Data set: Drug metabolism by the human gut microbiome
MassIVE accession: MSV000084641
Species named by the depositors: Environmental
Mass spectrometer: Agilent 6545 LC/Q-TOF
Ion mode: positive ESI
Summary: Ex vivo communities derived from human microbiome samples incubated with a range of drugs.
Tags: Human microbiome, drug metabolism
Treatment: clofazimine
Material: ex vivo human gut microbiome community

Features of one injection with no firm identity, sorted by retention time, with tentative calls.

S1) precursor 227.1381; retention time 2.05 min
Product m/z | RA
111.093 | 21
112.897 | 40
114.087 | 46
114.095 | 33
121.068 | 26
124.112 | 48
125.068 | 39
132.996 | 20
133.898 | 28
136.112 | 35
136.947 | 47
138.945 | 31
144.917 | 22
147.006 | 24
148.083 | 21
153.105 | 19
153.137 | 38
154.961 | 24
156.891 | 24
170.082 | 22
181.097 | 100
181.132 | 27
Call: Losses from the precursor: CH2O2 to 181.132, C2H6O to 181.097, C2H2O3 to 153.137.

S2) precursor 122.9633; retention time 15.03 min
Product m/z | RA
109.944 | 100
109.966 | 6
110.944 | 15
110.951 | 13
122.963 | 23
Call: Reads as inorganic or metal-containing ion. Confidence 0.80.

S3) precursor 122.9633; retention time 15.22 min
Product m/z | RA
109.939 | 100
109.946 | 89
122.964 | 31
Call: Reads as inorganic or metal-containing ion. A better scan would help confirm this. Confidence 0.75.
